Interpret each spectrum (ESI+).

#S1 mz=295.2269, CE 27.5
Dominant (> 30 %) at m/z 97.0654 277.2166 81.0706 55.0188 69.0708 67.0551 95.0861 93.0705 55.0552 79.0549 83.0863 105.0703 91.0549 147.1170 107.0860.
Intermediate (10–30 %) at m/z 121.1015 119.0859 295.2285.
Likely formula C18H30O3 ([M+H]+, ion C18H31O3+). (p = 0.74).
Assigned peaks: 295.2285 C18H31O3+ (precursor); 277.2166 C18H29O2+ loss of H2O; 147.1170 C11H15+ loss of C7H16O3; 121.1015 C9H13+ loss of C9H18O3; 119.0859 C9H11+ loss of C9H20O3; 107.0860 C8H11+ loss of C10H20O3; 105.0703 C8H9+ loss of C10H22O3; 97.0654 C6H9O+ loss of C12H22O2; 95.0861 C7H11+; 93.0705 C7H9+; 91.0549 C7H7+; 83.0863 C6H11+; 81.0706 C6H9+; 79.0549 C6H7+; 69.0708 C5H9+; 67.0551 C5H7+; 55.0552 C4H7+; 55.0188 C3H3O+

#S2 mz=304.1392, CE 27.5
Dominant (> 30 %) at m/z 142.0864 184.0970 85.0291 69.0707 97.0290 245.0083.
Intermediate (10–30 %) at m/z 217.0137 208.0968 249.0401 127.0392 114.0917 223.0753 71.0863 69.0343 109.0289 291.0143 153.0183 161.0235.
Likely formula C13H21NO7 ([M+H]+, ion C13H22NO7+). (p = 0.78).
Assigned peaks: 208.0968 C11H14NO3+ loss of C2H8O4; 184.0970 C9H14NO3+ loss of C4H8O4; 161.0235 C9H5O3+ loss of C4H17NO4; 153.0183 C7H5O4+ loss of C6H17NO3; 142.0864 C7H12NO2+ loss of C6H10O5; 127.0392 C6H7O3+ loss of C7H15NO4; 114.0917 C6H12NO+ loss of C7H10O6; 109.0289 C6H5O2+ loss of C7H17NO5; 97.0290 C5H5O2+; 85.0291 C4H5O2+; 71.0863 C5H11+; 69.0707 C5H9+; 69.0343 C4H5O+

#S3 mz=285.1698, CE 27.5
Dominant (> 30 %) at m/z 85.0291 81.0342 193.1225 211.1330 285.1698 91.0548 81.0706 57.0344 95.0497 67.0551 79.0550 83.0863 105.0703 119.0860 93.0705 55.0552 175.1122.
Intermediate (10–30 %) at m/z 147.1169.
Likely formula C15H24O5 ([M+H]+, ion C15H25O5+). Class: Fatty Acyls. (p = 0.73).
Structure candidates for C15H24O5 [M+H]+, most likely first: 0.11 O=C(CCCCCCCc1ccco1)OCC(O)CO (in silico); 0.10 CCC=CCC1C(=O)CCC1CC(=O)OCC(O)CO; 0.79 none of these
Assigned peaks: 285.1698 C15H25O5+ (precursor); 211.1330 C12H19O3+ loss of C3H6O2; 193.1225 C12H17O2+ loss of C3H8O3; 175.1122 C12H15O+ loss of C3H10O4; 147.1169 C11H15+ loss of C4H10O5; 119.0860 C9H11+ loss of C6H14O5; 105.0703 C8H9+ loss of C7H16O5; 95.0497 C6H7O+ loss of C9H18O4; 93.0705 C7H9+ loss of C8H16O5; 91.0548 C7H7+ loss of C8H18O5; 85.0291 C4H5O2+; 83.0863 C6H11+; 81.0706 C6H9+; 81.0342 C5H5O+; 79.0550 C6H7+; 67.0551 C5H7+; 57.0344 C3H5O+; 55.0552 C4H7+

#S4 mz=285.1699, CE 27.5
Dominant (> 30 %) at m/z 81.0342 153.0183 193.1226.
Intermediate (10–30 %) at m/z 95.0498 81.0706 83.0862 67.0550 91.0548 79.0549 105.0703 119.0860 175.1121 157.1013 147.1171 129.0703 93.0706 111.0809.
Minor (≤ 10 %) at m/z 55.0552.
Likely formula C15H24O5 ([M+H]+, ion C15H25O5+). (p = 0.71).
Structure candidates for C15H24O5 [M+H]+, most likely first: 0.11 O=C(CCCCCCCc1ccco1)OCC(O)CO (in silico); 0.10 CCC=CCC1C(=O)CCC1CC(=O)OCC(O)CO; 0.79 none of these
Assigned peaks: 193.1226 C12H17O2+ loss of C3H8O3; 175.1121 C12H15O+ loss of C3H10O4; 157.1013 C12H13+ loss of C3H12O5; 153.0183 C7H5O4+ loss of C8H20O; 147.1171 C11H15+ loss of C4H10O5; 129.0703 C10H9+ loss of C5H16O5; 119.0860 C9H11+ loss of C6H14O5; 111.0809 C7H11O+ loss of C8H14O4; 105.0703 C8H9+ loss of C7H16O5; 95.0498 C6H7O+ loss of C9H18O4; 93.0706 C7H9+ loss of C8H16O5; 91.0548 C7H7+ loss of C8H18O5; 83.0862 C6H11+; 81.0706 C6H9+; 81.0342 C5H5O+; 79.0549 C6H7+; 67.0550 C5H7+; 55.0552 C4H7+

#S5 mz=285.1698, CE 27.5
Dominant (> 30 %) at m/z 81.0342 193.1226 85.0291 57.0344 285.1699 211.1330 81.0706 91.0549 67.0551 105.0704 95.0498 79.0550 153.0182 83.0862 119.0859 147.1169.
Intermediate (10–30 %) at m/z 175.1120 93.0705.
Likely formula C15H24O5 ([M+H]+, ion C15H25O5+). Class: Fatty Acyls. (p = 0.73).
Structure candidates for C15H24O5 [M+H]+, most likely first: 0.11 O=C(CCCCCCCc1ccco1)OCC(O)CO (in silico); 0.10 CCC=CCC1C(=O)CCC1CC(=O)OCC(O)CO; 0.79 none of these
Assigned peaks: 285.1699 C15H25O5+ (precursor); 211.1330 C12H19O3+ loss of C3H6O2; 193.1226 C12H17O2+ loss of C3H8O3; 175.1120 C12H15O+ loss of C3H10O4; 153.0182 C7H5O4+ loss of C8H20O; 147.1169 C11H15+ loss of C4H10O5; 119.0859 C9H11+ loss of C6H14O5; 105.0704 C8H9+ loss of C7H16O5; 95.0498 C6H7O+ loss of C9H18O4; 93.0705 C7H9+ loss of C8H16O5; 91.0549 C7H7+ loss of C8H18O5; 85.0291 C4H5O2+; 83.0862 C6H11+; 81.0706 C6H9+; 81.0342 C5H5O+; 79.0550 C6H7+; 67.0551 C5H7+; 57.0344 C3H5O+

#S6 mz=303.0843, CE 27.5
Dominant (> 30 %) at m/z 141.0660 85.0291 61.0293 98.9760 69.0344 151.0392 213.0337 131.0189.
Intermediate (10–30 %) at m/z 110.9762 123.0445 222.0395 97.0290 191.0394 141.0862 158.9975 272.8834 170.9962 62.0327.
Low-mass fragments fit 141.0660 C6H9N2O2+, 123.0445 C7H7O2+, 97.0290 C5H5O2+.

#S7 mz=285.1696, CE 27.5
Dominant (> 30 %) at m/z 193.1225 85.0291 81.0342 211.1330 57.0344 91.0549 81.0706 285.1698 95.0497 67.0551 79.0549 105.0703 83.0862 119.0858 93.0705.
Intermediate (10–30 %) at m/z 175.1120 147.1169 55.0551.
Likely formula C15H24O5 ([M+H]+, ion C15H25O5+). Class: Fatty Acyls. (p = 0.73).
Structure candidates for C15H24O5 [M+H]+, most likely first: 0.11 O=C(CCCCCCCc1ccco1)OCC(O)CO (in silico); 0.10 CCC=CCC1C(=O)CCC1CC(=O)OCC(O)CO; 0.79 none of these
Assigned peaks: 285.1698 C15H25O5+ (precursor); 211.1330 C12H19O3+ loss of C3H6O2; 193.1225 C12H17O2+ loss of C3H8O3; 175.1120 C12H15O+ loss of C3H10O4; 147.1169 C11H15+ loss of C4H10O5; 119.0858 C9H11+ loss of C6H14O5; 105.0703 C8H9+ loss of C7H16O5; 95.0497 C6H7O+ loss of C9H18O4; 93.0705 C7H9+ loss of C8H16O5; 91.0549 C7H7+ loss of C8H18O5; 85.0291 C4H5O2+; 83.0862 C6H11+; 81.0706 C6H9+; 81.0342 C5H5O+; 79.0549 C6H7+; 67.0551 C5H7+; 57.0344 C3H5O+; 55.0551 C4H7+

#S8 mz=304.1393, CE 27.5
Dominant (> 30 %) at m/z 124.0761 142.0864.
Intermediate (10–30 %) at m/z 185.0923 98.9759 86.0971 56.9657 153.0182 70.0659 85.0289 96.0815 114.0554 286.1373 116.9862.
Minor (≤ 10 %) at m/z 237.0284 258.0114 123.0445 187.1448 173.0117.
Neutral losses: C6H10O5 to 142.0864, C6H12O6 to 124.0761. Tentative formulas, best first: C13H22NO7+ (score 0.71, explains 53%). Assuming C13H22NO7+: fragment formulas: 153.0182 C7H5O4+, 123.0445 C7H7O2+, 85.0289 C4H5O2+.

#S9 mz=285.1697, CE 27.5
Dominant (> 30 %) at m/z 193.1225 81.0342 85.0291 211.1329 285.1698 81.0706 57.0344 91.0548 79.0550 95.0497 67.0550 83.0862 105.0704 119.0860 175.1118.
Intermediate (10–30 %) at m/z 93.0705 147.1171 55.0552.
Likely formula C15H24O5 ([M+H]+, ion C15H25O5+). Class: Fatty Acyls. (p = 0.73).
Structure candidates for C15H24O5 [M+H]+, most likely first: 0.11 O=C(CCCCCCCc1ccco1)OCC(O)CO (in silico); 0.10 CCC=CCC1C(=O)CCC1CC(=O)OCC(O)CO; 0.79 none of these
Assigned peaks: 285.1698 C15H25O5+ (precursor); 211.1329 C12H19O3+ loss of C3H6O2; 193.1225 C12H17O2+ loss of C3H8O3; 175.1118 C12H15O+ loss of C3H10O4; 147.1171 C11H15+ loss of C4H10O5; 119.0860 C9H11+ loss of C6H14O5; 105.0704 C8H9+ loss of C7H16O5; 95.0497 C6H7O+ loss of C9H18O4; 93.0705 C7H9+ loss of C8H16O5; 91.0548 C7H7+ loss of C8H18O5; 85.0291 C4H5O2+; 83.0862 C6H11+; 81.0706 C6H9+; 81.0342 C5H5O+; 79.0550 C6H7+; 67.0550 C5H7+; 57.0344 C3H5O+; 55.0552 C4H7+

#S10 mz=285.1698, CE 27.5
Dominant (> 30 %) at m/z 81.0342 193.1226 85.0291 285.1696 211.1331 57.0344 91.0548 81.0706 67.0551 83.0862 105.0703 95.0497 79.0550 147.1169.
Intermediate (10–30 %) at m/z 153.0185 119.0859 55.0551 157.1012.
Likely formula C15H24O5 ([M+H]+, ion C15H25O5+). Class: Fatty Acyls. (p = 0.73).
Structure candidates for C15H24O5 [M+H]+, most likely first: 0.11 O=C(CCCCCCCc1ccco1)OCC(O)CO (in silico); 0.10 CCC=CCC1C(=O)CCC1CC(=O)OCC(O)CO; 0.79 none of these
Assigned peaks: 285.1696 C15H25O5+ (precursor); 211.1331 C12H19O3+ loss of C3H6O2; 193.1226 C12H17O2+ loss of C3H8O3; 157.1012 C12H13+ loss of C3H12O5; 153.0185 C7H5O4+ loss of C8H20O; 147.1169 C11H15+ loss of C4H10O5; 119.0859 C9H11+ loss of C6H14O5; 105.0703 C8H9+ loss of C7H16O5; 95.0497 C6H7O+ loss of C9H18O4; 91.0548 C7H7+ loss of C8H18O5; 85.0291 C4H5O2+; 83.0862 C6H11+; 81.0706 C6H9+; 81.0342 C5H5O+; 79.0550 C6H7+; 67.0551 C5H7+; 57.0344 C3H5O+; 55.0551 C4H7+

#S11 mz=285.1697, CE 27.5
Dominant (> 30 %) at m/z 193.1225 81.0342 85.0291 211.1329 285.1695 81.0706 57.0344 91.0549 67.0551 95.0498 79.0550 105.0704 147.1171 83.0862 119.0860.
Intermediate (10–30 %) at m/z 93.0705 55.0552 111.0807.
Likely formula C15H24O5 ([M+H]+, ion C15H25O5+). Class: Fatty Acyls. (p = 0.73).
Structure candidates for C15H24O5 [M+H]+, most likely first: 0.11 O=C(CCCCCCCc1ccco1)OCC(O)CO (in silico); 0.10 CCC=CCC1C(=O)CCC1CC(=O)OCC(O)CO; 0.79 none of these
Assigned peaks: 285.1695 C15H25O5+ (precursor); 211.1329 C12H19O3+ loss of C3H6O2; 193.1225 C12H17O2+ loss of C3H8O3; 147.1171 C11H15+ loss of C4H10O5; 119.0860 C9H11+ loss of C6H14O5; 111.0807 C7H11O+ loss of C8H14O4; 105.0704 C8H9+ loss of C7H16O5; 95.0498 C6H7O+ loss of C9H18O4; 93.0705 C7H9+ loss of C8H16O5; 91.0549 C7H7+ loss of C8H18O5; 85.0291 C4H5O2+; 83.0862 C6H11+; 81.0706 C6H9+; 81.0342 C5H5O+; 79.0550 C6H7+; 67.0551 C5H7+; 57.0344 C3H5O+; 55.0552 C4H7+

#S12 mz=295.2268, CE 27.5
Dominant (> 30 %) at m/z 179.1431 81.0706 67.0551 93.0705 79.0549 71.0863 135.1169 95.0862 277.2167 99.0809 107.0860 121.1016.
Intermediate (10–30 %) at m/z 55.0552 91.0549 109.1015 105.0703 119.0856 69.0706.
A weak lead: FA 18:3;O, C18H30O3, [M+H]+. (p = 0.54).
Assigned peaks: 277.2167 C18H29O2+ loss of H2O; 179.1431 C12H19O+ loss of C6H12O2; 135.1169 C10H15+ loss of C8H16O3; 121.1016 C9H13+ loss of C9H18O3; 119.0856 C9H11+ loss of C9H20O3; 109.1015 C8H13+ loss of C10H18O3; 107.0860 C8H11+ loss of C10H20O3; 105.0703 C8H9+ loss of C10H22O3; 99.0809 C6H11O+ loss of C12H20O2; 95.0862 C7H11+; 93.0705 C7H9+; 91.0549 C7H7+; 81.0706 C6H9+; 79.0549 C6H7+; 71.0863 C5H11+; 69.0706 C5H9+; 67.0551 C5H7+; 55.0552 C4H7+

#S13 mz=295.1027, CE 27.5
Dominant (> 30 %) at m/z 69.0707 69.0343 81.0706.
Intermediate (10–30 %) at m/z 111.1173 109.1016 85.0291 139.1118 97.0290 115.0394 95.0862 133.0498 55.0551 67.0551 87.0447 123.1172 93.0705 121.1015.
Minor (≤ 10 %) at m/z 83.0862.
Neutral losses: C6H10O5 to 133.0498, C6H12O6 to 115.0394. Low-mass fragments fit 133.0498 C5H9O4+, 115.0394 C5H7O3+, 97.0290 C5H5O2+, 95.0862 C7H11+, 93.0705 C7H9+, 85.0291 C4H5O2+, 83.0862 C6H11+.

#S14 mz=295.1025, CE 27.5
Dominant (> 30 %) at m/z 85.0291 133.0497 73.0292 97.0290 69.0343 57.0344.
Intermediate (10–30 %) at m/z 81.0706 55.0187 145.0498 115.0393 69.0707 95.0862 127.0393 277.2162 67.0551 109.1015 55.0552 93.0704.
Neutral losses: C6H10O5 to 133.0497, C6H12O6 to 115.0393. Low-mass fragments fit 145.0498 C6H9O4+, 133.0497 C5H9O4+, 127.0393 C6H7O3+, 115.0393 C5H7O3+, 97.0290 C5H5O2+, 93.0704 C7H9+.

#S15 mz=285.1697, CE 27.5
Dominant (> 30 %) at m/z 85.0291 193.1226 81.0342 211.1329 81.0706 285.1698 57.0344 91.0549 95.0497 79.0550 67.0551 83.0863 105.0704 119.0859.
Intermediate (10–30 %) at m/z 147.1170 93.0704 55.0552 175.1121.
Likely formula C15H24O5 ([M+H]+, ion C15H25O5+). Class: Fatty Acyls. (p = 0.73).
Structure candidates for C15H24O5 [M+H]+, most likely first: 0.11 O=C(CCCCCCCc1ccco1)OCC(O)CO (in silico); 0.10 CCC=CCC1C(=O)CCC1CC(=O)OCC(O)CO; 0.79 none of these
Assigned peaks: 285.1698 C15H25O5+ (precursor); 211.1329 C12H19O3+ loss of C3H6O2; 193.1226 C12H17O2+ loss of C3H8O3; 175.1121 C12H15O+ loss of C3H10O4; 147.1170 C11H15+ loss of C4H10O5; 119.0859 C9H11+ loss of C6H14O5; 105.0704 C8H9+ loss of C7H16O5; 95.0497 C6H7O+ loss of C9H18O4; 93.0704 C7H9+ loss of C8H16O5; 91.0549 C7H7+ loss of C8H18O5; 85.0291 C4H5O2+; 83.0863 C6H11+; 81.0706 C6H9+; 81.0342 C5H5O+; 79.0550 C6H7+; 67.0551 C5H7+; 57.0344 C3H5O+; 55.0552 C4H7+

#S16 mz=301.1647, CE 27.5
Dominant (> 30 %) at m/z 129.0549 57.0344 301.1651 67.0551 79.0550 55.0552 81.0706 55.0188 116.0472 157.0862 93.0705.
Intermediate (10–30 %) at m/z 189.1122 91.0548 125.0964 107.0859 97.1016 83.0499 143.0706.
Likely formula C15H24O6 ([M+H]+, ion C15H25O6+). (p = 0.83).
Structure candidates for C15H24O6 [M+H]+, most likely first: 0.49 bis(oxiran-2-ylmethyl) nonanedioate, O=C(CCCCCCCC(=O)OCC1CO1)OCC1CO1; 0.05 2-[[2,3-bis(oxiran-2-ylmethoxy)cyclohexyl]oxymethyl]oxirane, C1CC(OCC2CO2)C(OCC2CO2)C(OCC2CO2)C1; 0.46 none of these
Assigned peaks: 301.1651 C15H25O6+ (precursor); 189.1122 C9H17O4+ loss of C6H8O2; 157.0862 C8H13O3+ loss of C7H12O3; 143.0706 C7H11O3+ loss of C8H14O3; 129.0549 C6H9O3+ loss of C9H16O3; 125.0964 C8H13O+ loss of C7H12O5; 107.0859 C8H11+ loss of C7H14O6; 97.1016 C7H13+; 93.0705 C7H9+; 91.0548 C7H7+; 83.0499 C5H7O+; 81.0706 C6H9+; 79.0550 C6H7+; 67.0551 C5H7+; 57.0344 C3H5O+; 55.0552 C4H7+; 55.0188 C3H3O+

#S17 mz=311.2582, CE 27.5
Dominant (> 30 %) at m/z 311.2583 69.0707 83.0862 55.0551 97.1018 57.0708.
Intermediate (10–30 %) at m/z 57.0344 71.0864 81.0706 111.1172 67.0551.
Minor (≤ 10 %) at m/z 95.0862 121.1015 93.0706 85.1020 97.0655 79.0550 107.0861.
A weak lead: MG 16:1, C19H36O4, [M+H-H2O]+. (p = 0.52).
Assigned peaks: 311.2583 C19H35O3+ (precursor); 121.1015 C9H13+ loss of C10H22O3; 111.1172 C8H15+; 107.0861 C8H11+; 97.1018 C7H13+; 97.0655 C6H9O+; 95.0862 C7H11+; 93.0706 C7H9+; 85.1020 C6H13+; 83.0862 C6H11+; 81.0706 C6H9+; 79.0550 C6H7+; 71.0864 C5H11+; 69.0707 C5H9+; 67.0551 C5H7+; 57.0708 C4H9+; 57.0344 C3H5O+; 55.0551 C4H7+

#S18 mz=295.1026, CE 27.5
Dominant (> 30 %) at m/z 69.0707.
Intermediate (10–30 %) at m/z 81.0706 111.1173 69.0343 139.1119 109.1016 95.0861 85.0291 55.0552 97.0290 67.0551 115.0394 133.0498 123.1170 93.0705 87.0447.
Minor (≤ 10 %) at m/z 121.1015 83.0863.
Neutral losses: C6H10O5 to 133.0498, C6H12O6 to 115.0394. Low-mass fragments fit 133.0498 C5H9O4+, 115.0394 C5H7O3+, 97.0290 C5H5O2+, 95.0861 C7H11+, 93.0705 C7H9+, 87.0447 C4H7O2+.

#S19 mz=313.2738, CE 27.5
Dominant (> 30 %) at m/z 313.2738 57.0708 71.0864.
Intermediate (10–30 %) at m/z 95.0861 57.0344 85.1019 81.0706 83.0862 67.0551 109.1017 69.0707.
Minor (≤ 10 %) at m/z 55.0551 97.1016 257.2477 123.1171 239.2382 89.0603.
Probably MG 16:0, C19H38O4, as [M+H-H2O]+. (p = 0.84).
Assigned peaks: 313.2738 C19H37O3+ (precursor); 257.2477 C16H33O2+ loss of C3H4O; 239.2382 C16H31O+ loss of C3H6O2; 123.1171 C9H15+ loss of C10H22O3; 109.1017 C8H13+; 97.1016 C7H13+; 95.0861 C7H11+; 85.1019 C6H13+; 83.0862 C6H11+; 81.0706 C6H9+; 71.0864 C5H11+; 69.0707 C5H9+; 67.0551 C5H7+; 57.0708 C4H9+; 57.0344 C3H5O+; 55.0551 C4H7+

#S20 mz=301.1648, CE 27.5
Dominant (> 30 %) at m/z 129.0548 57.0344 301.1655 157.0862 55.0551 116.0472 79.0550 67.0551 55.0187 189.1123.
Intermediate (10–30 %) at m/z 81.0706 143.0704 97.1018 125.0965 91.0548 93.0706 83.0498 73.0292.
Likely formula C15H24O6 ([M+H]+, ion C15H25O6+). (p = 0.83).
Structure candidates for C15H24O6 [M+H]+, most likely first: 0.49 bis(oxiran-2-ylmethyl) nonanedioate, O=C(CCCCCCCC(=O)OCC1CO1)OCC1CO1; 0.05 2-[[2,3-bis(oxiran-2-ylmethoxy)cyclohexyl]oxymethyl]oxirane, C1CC(OCC2CO2)C(OCC2CO2)C(OCC2CO2)C1; 0.46 none of these
Assigned peaks: 301.1655 C15H25O6+ (precursor); 189.1123 C9H17O4+ loss of C6H8O2; 157.0862 C8H13O3+ loss of C7H12O3; 143.0704 C7H11O3+ loss of C8H14O3; 129.0548 C6H9O3+ loss of C9H16O3; 125.0965 C8H13O+ loss of C7H12O5; 97.1018 C7H13+; 93.0706 C7H9+; 91.0548 C7H7+; 83.0498 C5H7O+; 81.0706 C6H9+; 79.0550 C6H7+; 73.0292 C3H5O2+; 67.0551 C5H7+; 57.0344 C3H5O+; 55.0551 C4H7+; 55.0187 C3H3O+

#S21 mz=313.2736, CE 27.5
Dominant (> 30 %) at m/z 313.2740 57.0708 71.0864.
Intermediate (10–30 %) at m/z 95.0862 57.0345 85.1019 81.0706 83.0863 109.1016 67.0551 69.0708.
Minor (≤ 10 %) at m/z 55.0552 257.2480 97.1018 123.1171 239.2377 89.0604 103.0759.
Probably MG 16:0, C19H38O4, as [M+H-H2O]+. (p = 0.84).
Assigned peaks: 313.2740 C19H37O3+ (precursor); 257.2480 C16H33O2+ loss of C3H4O; 239.2377 C16H31O+ loss of C3H6O2; 123.1171 C9H15+ loss of C10H22O3; 109.1016 C8H13+; 103.0759 C5H11O2+; 97.1018 C7H13+; 95.0862 C7H11+; 85.1019 C6H13+; 83.0863 C6H11+; 81.0706 C6H9+; 71.0864 C5H11+; 69.0708 C5H9+; 67.0551 C5H7+; 57.0708 C4H9+; 57.0345 C3H5O+; 55.0552 C4H7+

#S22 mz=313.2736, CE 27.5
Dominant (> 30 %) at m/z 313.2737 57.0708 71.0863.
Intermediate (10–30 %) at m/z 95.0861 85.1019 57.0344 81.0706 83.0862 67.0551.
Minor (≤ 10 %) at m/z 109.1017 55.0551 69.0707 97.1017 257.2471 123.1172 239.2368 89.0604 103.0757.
Probably MG 16:0, C19H38O4, as [M+H-H2O]+. (p = 0.84).
Assigned peaks: 313.2737 C19H37O3+ (precursor); 257.2471 C16H33O2+ loss of C3H4O; 239.2368 C16H31O+ loss of C3H6O2; 123.1172 C9H15+ loss of C10H22O3; 109.1017 C8H13+; 103.0757 C5H11O2+; 97.1017 C7H13+; 95.0861 C7H11+; 85.1019 C6H13+; 83.0862 C6H11+; 81.0706 C6H9+; 71.0863 C5H11+; 69.0707 C5H9+; 67.0551 C5H7+; 57.0708 C4H9+; 57.0344 C3H5O+; 55.0551 C4H7+

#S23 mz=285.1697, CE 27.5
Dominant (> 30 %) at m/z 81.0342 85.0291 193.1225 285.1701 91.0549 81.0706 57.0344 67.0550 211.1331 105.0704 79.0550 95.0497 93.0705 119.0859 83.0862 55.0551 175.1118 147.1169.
Likely formula C15H24O5 ([M+H]+, ion C15H25O5+). Class: Fatty Acyls. (p = 0.73).
Structure candidates for C15H24O5 [M+H]+, most likely first: 0.11 O=C(CCCCCCCc1ccco1)OCC(O)CO (in silico); 0.10 CCC=CCC1C(=O)CCC1CC(=O)OCC(O)CO; 0.79 none of these
Assigned peaks: 285.1701 C15H25O5+ (precursor); 211.1331 C12H19O3+ loss of C3H6O2; 193.1225 C12H17O2+ loss of C3H8O3; 175.1118 C12H15O+ loss of C3H10O4; 147.1169 C11H15+ loss of C4H10O5; 119.0859 C9H11+ loss of C6H14O5; 105.0704 C8H9+ loss of C7H16O5; 95.0497 C6H7O+ loss of C9H18O4; 93.0705 C7H9+ loss of C8H16O5; 91.0549 C7H7+ loss of C8H18O5; 85.0291 C4H5O2+; 83.0862 C6H11+; 81.0706 C6H9+; 81.0342 C5H5O+; 79.0550 C6H7+; 67.0550 C5H7+; 57.0344 C3H5O+; 55.0551 C4H7+

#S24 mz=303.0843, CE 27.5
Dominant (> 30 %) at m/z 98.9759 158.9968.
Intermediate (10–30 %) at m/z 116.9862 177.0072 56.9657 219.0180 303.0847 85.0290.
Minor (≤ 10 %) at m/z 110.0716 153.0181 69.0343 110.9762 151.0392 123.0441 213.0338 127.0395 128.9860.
Low-mass fragments fit 123.0441 C7H7O2+, 110.0716 C5H8N3+, 85.0290 C4H5O2+.

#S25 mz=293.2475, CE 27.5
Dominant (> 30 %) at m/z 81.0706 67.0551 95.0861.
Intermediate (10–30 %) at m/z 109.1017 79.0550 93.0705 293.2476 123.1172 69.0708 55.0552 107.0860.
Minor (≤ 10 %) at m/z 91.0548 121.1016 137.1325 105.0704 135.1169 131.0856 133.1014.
A weak lead: FA 18:3 methyl ester, C19H32O2, [M+H]+. (p = 0.59).
Assigned peaks: 293.2476 C19H33O2+ (precursor); 137.1325 C10H17+ loss of C9H16O2; 135.1169 C10H15+ loss of C9H18O2; 133.1014 C10H13+ loss of C9H20O2; 131.0856 C10H11+ loss of C9H22O2; 123.1172 C9H15+ loss of C10H18O2; 121.1016 C9H13+ loss of C10H20O2; 109.1017 C8H13+ loss of C11H20O2; 107.0860 C8H11+ loss of C11H22O2; 105.0704 C8H9+ loss of C11H24O2; 95.0861 C7H11+ loss of C12H22O2; 93.0705 C7H9+; 91.0548 C7H7+; 81.0706 C6H9+; 79.0550 C6H7+; 69.0708 C5H9+; 67.0551 C5H7+; 55.0552 C4H7+

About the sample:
Organism listed for the study: Toxicodendron succedaneum
Instrument: Q Exactive
Project: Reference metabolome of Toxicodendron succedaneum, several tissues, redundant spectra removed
